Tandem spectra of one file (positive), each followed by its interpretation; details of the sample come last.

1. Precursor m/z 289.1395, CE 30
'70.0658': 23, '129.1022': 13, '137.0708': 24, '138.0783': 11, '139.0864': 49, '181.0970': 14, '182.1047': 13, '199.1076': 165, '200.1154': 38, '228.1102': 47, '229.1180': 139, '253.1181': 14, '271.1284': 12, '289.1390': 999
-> Best ion formula, uncertain: C12H21N2O6+. This spectrum alone may not be enough to confirm it. Estimated probability 0.81.
Peaks: 70.0658: C4H8N+ | 129.1022: C6H13N2O+ | 137.0708: C7H9N2O+ | 139.0864: C7H11N2O+ | 181.0970: C9H13N2O2+ | 199.1076: C9H15N2O3+ (loss of C3H6O3) | 228.1102: C10H16N2O4+• | 229.1180: C10H17N2O4+ (loss of C2H4O2) | 253.1181: C12H17N2O4+ (loss of 2 H2O) | 271.1284: C12H19N2O5+ (loss of H2O) | 289.1390: precursor

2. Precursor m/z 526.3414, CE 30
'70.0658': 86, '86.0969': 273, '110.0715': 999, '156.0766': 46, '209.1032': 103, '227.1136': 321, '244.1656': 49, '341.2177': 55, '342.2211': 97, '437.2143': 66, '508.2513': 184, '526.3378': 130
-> Likely formula C25H44N6O6 ([M+H]+, ion C25H45N6O6+). Likely class: Polypeptides. The selected precursor is its M+1 isotope peak. Estimated probability 0.84.

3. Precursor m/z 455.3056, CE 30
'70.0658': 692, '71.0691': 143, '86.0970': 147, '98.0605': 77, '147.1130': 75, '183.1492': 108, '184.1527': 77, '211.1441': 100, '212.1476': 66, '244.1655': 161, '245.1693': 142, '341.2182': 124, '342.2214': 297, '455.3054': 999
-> Likely formula C22H39N5O5 ([M+H]+, ion C22H40N5O5+). Likely class: Polypeptides. The selected precursor is its M+1 isotope peak. Estimated probability 0.93.

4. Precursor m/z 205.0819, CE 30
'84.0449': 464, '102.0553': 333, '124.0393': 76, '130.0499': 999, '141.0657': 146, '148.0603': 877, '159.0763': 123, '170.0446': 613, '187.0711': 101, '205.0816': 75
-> [M+H]+ of C7H12N2O5; probably glycyl-glutamate, NCC(=O)NC(CCC(=O)O)C(=O)O or a near isomer. Likely class: Carboxylic acids and derivatives. Estimated probability 0.75.
Peaks: 84.0449: C4H6NO+ | 102.0553: C4H8NO2+ | 124.0393: C6H6NO2+ (loss of CH7NO3) | 130.0499: C5H8NO3+ (loss of C2H5NO2) | 141.0657: C6H9N2O2+ (loss of CH2O2 + H2O) | 148.0603: C5H10NO4+ (loss of C2H3NO) | 159.0763: C6H11N2O3+ (loss of CH2O2) | 170.0446: C7H8NO4+ (loss of H2O + NH3) | 187.0711: C7H11N2O4+ (loss of H2O) | 205.0816: precursor
Structure candidates for C7H12N2O5 [M+H]+, most likely first: glycyl-glutamate, NCC(=O)NC(CCC(=O)O)C(=O)O 0.75 | none of these 0.25

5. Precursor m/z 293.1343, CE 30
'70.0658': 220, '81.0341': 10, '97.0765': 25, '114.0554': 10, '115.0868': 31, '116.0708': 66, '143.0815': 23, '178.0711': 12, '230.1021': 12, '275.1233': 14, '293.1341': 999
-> Likely formula C11H20N2O7 ([M+H]+, ion C11H21N2O7+). Likely class: Carboxylic acids and derivatives. Estimated probability 0.70.
Peaks: 70.0658: C4H8N+ | 81.0341: C5H5O+ | 97.0765: C5H9N2+ | 114.0554: C5H8NO2+ | 115.0868: C5H11N2O+ | 116.0708: C5H10NO2+ | 143.0815: C6H11N2O2+ | 178.0711: C6H12NO5+ | 230.1021: C10H16NO5+ (loss of CH5NO2) | 275.1233: C11H19N2O6+ (loss of H2O) | 293.1341: precursor
Structure candidates, most likely first: NCCCC(NC(=O)C(O)C(O)C(O)C(O)CO)C(=O)O as [M+H-H2O]+ 0.09 | O=C(O)C1CCCN1NC1OC(CO)C(O)C(O)C1O as [M+H]+ 0.04 | none of these 0.87

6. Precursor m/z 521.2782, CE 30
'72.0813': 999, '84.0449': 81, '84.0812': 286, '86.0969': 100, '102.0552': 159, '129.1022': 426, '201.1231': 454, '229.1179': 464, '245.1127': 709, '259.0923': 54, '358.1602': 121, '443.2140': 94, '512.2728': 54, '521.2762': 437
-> By mass alone: 129.1022 C6H13N2O+, 102.0552 C4H8NO2+, 86.0969 C5H12N+, 84.0812 C5H10N+, 84.0449 C4H6NO+. Possible markers: 84.0812 (lysine or pipecolate immonium).

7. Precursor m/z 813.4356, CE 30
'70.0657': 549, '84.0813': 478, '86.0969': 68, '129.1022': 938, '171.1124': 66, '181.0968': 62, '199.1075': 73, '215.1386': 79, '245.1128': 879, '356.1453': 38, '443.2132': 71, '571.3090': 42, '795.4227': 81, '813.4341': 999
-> By mass alone: 171.1124 C8H15N2O2+, 129.1022 C6H13N2O+, 86.0969 C5H12N+, 84.0813 C5H10N+. Possible markers: 84.0813 (lysine or pipecolate immonium).

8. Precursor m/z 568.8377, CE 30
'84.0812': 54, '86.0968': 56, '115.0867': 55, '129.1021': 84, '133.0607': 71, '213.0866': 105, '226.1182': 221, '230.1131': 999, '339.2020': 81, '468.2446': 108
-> By mass alone: 129.1021 C6H13N2O+, 115.0867 C5H11N2O+, 86.0968 C5H12N+, 84.0812 C5H10N+.

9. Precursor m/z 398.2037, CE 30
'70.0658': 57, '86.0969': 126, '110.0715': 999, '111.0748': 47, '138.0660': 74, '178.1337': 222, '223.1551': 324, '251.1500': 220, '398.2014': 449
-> Tentatively CCC(C)C(NC(=O)C(N)Cc1cnc[nH]1)C(=O)NC(CCC(=O)O)C(=O)O or a related isomer (C17H27N5O6, [M+H]+). Likely class: Polypeptides. Estimated probability 0.52.
Peaks: 70.0658: C4H8N+ | 86.0969: C5H12N+ | 110.0715: C5H8N3+ | 138.0660: C6H8N3O+ | 178.1337: C10H16N3+ | 398.2014: precursor
Structure candidates for C17H27N5O6 [M+H]+, most likely first: CCC(C)C(NC(=O)C(N)Cc1cnc[nH]1)C(=O)NC(CCC(=O)O)C(=O)O 0.40 | CC(C)CC(NC(=O)C(N)Cc1cnc[nH]1)C(=O)NC(CCC(=O)O)C(=O)O 0.08 | none of these 0.52

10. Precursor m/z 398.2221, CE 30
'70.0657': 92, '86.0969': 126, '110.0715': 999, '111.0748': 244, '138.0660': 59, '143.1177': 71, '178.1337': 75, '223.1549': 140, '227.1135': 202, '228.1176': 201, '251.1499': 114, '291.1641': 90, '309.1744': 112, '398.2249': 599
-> Likely formula C17H28N6O5 ([M+H]+, ion C17H29N6O5+). The selected precursor is its M+1 isotope peak. Estimated probability 0.79.

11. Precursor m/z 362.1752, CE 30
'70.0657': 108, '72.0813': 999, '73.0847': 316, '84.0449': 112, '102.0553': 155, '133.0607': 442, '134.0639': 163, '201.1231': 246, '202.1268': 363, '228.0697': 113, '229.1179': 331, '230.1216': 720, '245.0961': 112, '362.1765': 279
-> Tentatively Val-Glu-Asn, CC(C)C(N)C(=O)NC(CCC(=O)O)C(=O)NC(CC(N)=O)C(=O)O or a related isomer (C14H24N4O7, [M+H]+). The selected precursor is its M+1 isotope peak. Estimated probability 0.52.

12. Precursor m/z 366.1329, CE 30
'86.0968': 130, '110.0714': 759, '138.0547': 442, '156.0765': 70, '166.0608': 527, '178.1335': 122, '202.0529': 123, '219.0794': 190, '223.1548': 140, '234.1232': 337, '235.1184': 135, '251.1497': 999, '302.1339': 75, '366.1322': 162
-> Candidate ion formulas, none certain: C13H24N3O7S+, score 0.61. If right, neutral C13H23N3O7S, [M+H]+. Assuming C13H24N3O7S+: peaks explained: 251.1497 C11H23O6+, 235.1184 C10H19O6+, 234.1232 C12H16N3O2+, 223.1548 C10H23O5+, 219.0794 C8H15N2O3S+, 202.0529 C8H12NO3S+, 178.1335 C10H16N3+, 166.0608 C7H8N3O2+, 156.0765 C6H10N3O2+, 138.0547 C7H8NO2+, 110.0714 C5H8N3+, 86.0968 C5H12N+.

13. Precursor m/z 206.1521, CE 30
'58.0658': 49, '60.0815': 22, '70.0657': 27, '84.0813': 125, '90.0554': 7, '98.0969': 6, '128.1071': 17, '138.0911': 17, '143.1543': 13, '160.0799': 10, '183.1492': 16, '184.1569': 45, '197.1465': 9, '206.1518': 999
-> By mass alone: 143.1543 C8H19N2+, 138.0911 C8H12NO+, 128.1071 C7H14NO+, 90.0554 C3H8NO2+, 84.0813 C5H10N+. Possible markers: 84.0813 (lysine or pipecolate immonium).

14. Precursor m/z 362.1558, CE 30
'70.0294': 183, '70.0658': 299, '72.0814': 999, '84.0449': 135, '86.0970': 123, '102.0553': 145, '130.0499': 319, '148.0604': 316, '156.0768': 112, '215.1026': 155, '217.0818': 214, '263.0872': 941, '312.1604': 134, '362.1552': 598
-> Tentatively Val-Asp-Glu, CC(C)C(N)C(=O)NC(CC(=O)O)C(=O)NC(CCC(=O)O)C(=O)O or a related isomer (C14H23N3O8, [M+H]+). Estimated probability 0.52.
Peaks: 70.0294: C3H4NO+ | 70.0658: C4H8N+ | 72.0814: C4H10N+ | 84.0449: C4H6NO+ | 86.0970: C5H12N+ | 102.0553: C4H8NO2+ | 130.0499: C5H8NO3+ | 148.0604: C5H10NO4+ | 156.0768: C6H10N3O2+ | 215.1026: C9H15N2O4+ | 217.0818: C8H13N2O5+ | 263.0872: C9H15N2O7+ (loss of C5H9NO) | 362.1552: precursor
Structure candidates for C14H23N3O8 [M+H]+, most likely first: Val-Asp-Glu, CC(C)C(N)C(=O)NC(CC(=O)O)C(=O)NC(CCC(=O)O)C(=O)O 0.26 | CC(C)C(N)C(=O)NC(CC(=O)NC(CCC(=O)O)C(=O)O)C(=O)O (in silico) 0.04 | none of these 0.70

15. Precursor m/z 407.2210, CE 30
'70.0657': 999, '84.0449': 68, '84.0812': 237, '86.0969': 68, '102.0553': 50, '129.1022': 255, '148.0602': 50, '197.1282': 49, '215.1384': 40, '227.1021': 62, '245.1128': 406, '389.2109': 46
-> By mass alone: 129.1022 C6H13N2O+, 102.0553 C4H8NO2+, 86.0969 C5H12N+, 84.0812 C5H10N+, 84.0449 C4H6NO+. Possible markers: 84.0812 (lysine or pipecolate immonium).

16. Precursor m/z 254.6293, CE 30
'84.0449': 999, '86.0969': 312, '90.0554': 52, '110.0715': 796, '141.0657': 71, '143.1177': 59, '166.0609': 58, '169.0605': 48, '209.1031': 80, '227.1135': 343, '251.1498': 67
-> No confident match or formula.

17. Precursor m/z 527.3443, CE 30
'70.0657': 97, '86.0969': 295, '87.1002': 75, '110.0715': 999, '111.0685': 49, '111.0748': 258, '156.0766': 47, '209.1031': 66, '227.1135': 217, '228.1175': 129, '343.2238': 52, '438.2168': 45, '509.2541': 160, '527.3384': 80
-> By mass alone: 110.0715 C5H8N3+, 86.0969 C5H12N+. Possible markers: 110.0715 (histidine immonium), 86.0969 (leucine or isoleucine immonium).

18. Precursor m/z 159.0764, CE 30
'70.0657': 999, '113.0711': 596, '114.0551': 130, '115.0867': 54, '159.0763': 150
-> Likely formula C6H10N2O3 ([M+H]+, ion C6H11N2O3+). Likely class: Carboxylic acids and derivatives. Estimated probability 0.87.
Peaks: 70.0657: C4H8N+ (loss of C2H3NO3) | 113.0711: C5H9N2O+ (loss of CH2O2) | 114.0551: C5H8NO2+ (loss of CH3NO) | 115.0867: C5H11N2O+ (loss of CO2) | 159.0763: precursor
Structure candidates for C6H10N2O3 [M+H]+, most likely first: NC(CCCN=C=O)C(=O)O (in silico) 0.09 | 2-oxo-1,3-diazepane-4-carboxylic acid, O=C1NCCCC(C(=O)O)N1 0.07 | none of these 0.84

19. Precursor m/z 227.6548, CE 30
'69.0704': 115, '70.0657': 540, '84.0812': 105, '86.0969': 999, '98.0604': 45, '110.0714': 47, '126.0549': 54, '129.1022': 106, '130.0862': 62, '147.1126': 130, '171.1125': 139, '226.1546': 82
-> Unknown.

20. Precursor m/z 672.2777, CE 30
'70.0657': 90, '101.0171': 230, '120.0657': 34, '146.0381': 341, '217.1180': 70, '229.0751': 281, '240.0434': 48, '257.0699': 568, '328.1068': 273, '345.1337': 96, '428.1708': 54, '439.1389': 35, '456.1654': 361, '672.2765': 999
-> By mass alone: 120.0657 C4H10NO3+.

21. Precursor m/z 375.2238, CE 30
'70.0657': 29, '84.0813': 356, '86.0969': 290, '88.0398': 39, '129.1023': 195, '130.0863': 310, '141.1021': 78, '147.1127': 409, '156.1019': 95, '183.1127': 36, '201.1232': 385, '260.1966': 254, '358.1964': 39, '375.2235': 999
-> Tentatively aspartylisoleucyllysine, CCC(C)C(NC(=O)C(N)CC(=O)O)C(=O)NC(CCCCN)C(=O)O or a related isomer (C16H30N4O6, [M+H]+). Likely class: Polypeptides. Estimated probability 0.52.
Peaks: 70.0657: C4H8N+ | 84.0813: C5H10N+ | 86.0969: C5H12N+ | 88.0398: C3H6NO2+ | 129.1023: C6H13N2O+ | 130.0863: C6H12NO2+ | 141.1021: C7H13N2O+ | 147.1127: C6H15N2O2+ | 156.1019: C8H14NO2+ | 183.1127: C9H15N2O2+ | 201.1232: C9H17N2O3+ | 260.1966: C12H26N3O3+ | 375.2235: precursor
Structure candidates for C16H30N4O6 [M+H]+, most likely first: aspartylisoleucyllysine, CCC(C)C(NC(=O)C(N)CC(=O)O)C(=O)NC(CCCCN)C(=O)O 0.06 | aspartylleucyllysine, CC(C)CC(NC(=O)C(N)CC(=O)O)C(=O)NC(CCCCN)C(=O)O 0.04 | none of these 0.90

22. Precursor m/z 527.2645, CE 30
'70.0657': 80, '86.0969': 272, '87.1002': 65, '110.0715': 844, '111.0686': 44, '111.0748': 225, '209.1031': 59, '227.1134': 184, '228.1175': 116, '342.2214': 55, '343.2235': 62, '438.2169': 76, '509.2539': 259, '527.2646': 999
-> Likely formula C22H35N7O8 ([M+H]+, ion C22H36N7O8+). The selected precursor is its M+1 isotope peak. Estimated probability 0.81.

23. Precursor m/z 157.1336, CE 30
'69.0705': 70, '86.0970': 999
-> Likely formula C8H16N2O ([M+H]+, ion C8H17N2O+). Estimated probability 0.89.
Peaks: 69.0705: C5H9+ (loss of C3H8N2O) | 86.0970: C5H12N+ (loss of C3H5NO)

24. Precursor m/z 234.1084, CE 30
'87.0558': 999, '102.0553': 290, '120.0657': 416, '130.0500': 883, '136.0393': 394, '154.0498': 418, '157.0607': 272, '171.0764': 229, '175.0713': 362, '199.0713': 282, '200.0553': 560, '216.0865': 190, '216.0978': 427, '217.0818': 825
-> Tentatively Asn-Thr, CC(O)C(NC(=O)C(N)CC(N)=O)C(=O)O or a related isomer (C8H15N3O5, [M+H]+). Likely class: Carboxylic acids and derivatives. Estimated probability 0.55.
Peaks: 87.0558: C3H7N2O+ | 102.0553: C4H8NO2+ | 120.0657: C4H10NO3+ | 130.0500: C5H8NO3+ | 136.0393: C7H6NO2+ (loss of CH10N2O3) | 154.0498: C7H8NO3+ (loss of CH8N2O2) | 157.0607: C6H9N2O3+ (loss of C2H7NO2) | 171.0764: C7H11N2O3+ (loss of CH5NO2) | 175.0713: C6H11N2O4+ (loss of C2H5NO) | 199.0713: C8H11N2O4+ (loss of H2O + NH3) | 216.0978: C8H14N3O4+ (loss of H2O) | 217.0818: C8H13N2O5+ (loss of NH3)
Structure candidates for C8H15N3O5 [M+H]+, most likely first: Asn-Thr, CC(O)C(NC(=O)C(N)CC(N)=O)C(=O)O 0.55 | none of these 0.45

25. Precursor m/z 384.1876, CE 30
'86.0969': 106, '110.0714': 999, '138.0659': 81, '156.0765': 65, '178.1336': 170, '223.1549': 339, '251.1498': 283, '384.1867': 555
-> Tentatively CC(C)CC(NC(=O)C(N)Cc1cnc[nH]1)C(=O)NC(CC(=O)O)C(=O)O or a related isomer (C16H25N5O6, [M+H]+). Likely class: Polypeptides. Estimated probability 0.52.
Peaks: 86.0969: C5H12N+ | 110.0714: C5H8N3+ | 138.0659: C6H8N3O+ | 156.0765: C6H10N3O2+ | 178.1336: C10H16N3+ | 384.1867: precursor
Structure candidates for C16H25N5O6 [M+H]+, most likely first: CC(C)CC(NC(=O)C(N)Cc1cnc[nH]1)C(=O)NC(CC(=O)O)C(=O)O 0.11 | CCC(C)C(NC(=O)C(N)Cc1cnc[nH]1)C(=O)NC(CC(=O)O)C(=O)O 0.06 | none of these 0.83

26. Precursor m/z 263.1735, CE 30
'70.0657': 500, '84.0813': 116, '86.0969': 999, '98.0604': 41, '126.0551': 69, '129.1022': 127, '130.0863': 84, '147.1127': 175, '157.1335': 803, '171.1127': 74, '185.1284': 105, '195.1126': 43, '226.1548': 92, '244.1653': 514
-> By mass alone: 171.1127 C8H15N2O2+, 157.1335 C8H17N2O+, 147.1127 C6H15N2O2+, 130.0863 C6H12NO2+, 129.1022 C6H13N2O+, 126.0551 C6H8NO2+, 86.0969 C5H12N+, 84.0813 C5H10N+. Possible markers: 86.0969 (leucine or isoleucine immonium).

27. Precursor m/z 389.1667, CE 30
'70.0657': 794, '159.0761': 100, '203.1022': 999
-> Likely formula C15H24N4O8 ([M+H]+, ion C15H25N4O8+). Estimated probability 0.74.
Peaks: 70.0657: C4H8N+ | 159.0761: C6H11N2O3+ | 203.1022: C8H15N2O4+
Structure candidates for C15H24N4O8 [M+H]+, most likely first: CC(NC(=O)C(N)CC(=O)O)C(=O)N1CCCC1C(=O)NC(CO)C(=O)O (in silico) 0.06 | NCC(=O)NC(CCC(=O)O)C(=O)N1CCCC1C(=O)NC(CO)C(=O)O (in silico) 0.04 | CC(N)C(=O)NC(CC(=O)O)C(=O)N1CCCC1C(=O)NC(CO)C(=O)O (in silico) 0.03 | none of these 0.87

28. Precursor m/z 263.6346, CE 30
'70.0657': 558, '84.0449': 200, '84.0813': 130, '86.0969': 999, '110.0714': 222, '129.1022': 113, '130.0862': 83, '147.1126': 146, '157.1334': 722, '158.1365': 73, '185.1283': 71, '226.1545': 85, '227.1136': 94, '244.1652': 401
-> Unknown.

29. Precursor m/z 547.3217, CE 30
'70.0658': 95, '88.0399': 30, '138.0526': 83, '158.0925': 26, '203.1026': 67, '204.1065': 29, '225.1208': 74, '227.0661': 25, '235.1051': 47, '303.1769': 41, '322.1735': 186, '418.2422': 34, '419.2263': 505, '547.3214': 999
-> Best ion formula, uncertain: C25H44N6NaO6+. Estimated probability 0.57.
Peaks: 70.0658: C4H8N+ | 88.0399: C3H6NO2+ | 138.0526: C5H9NNaO2+ | 158.0925: C6H12N3O2+ | 225.1208: C9H18N2NaO3+ | 235.1051: C10H16N2NaO3+ | 322.1735: C14H25N3NaO4+ | 418.2422: C19H33N5NaO4+ | 419.2263: C19H32N4NaO5+ | 547.3214: precursor
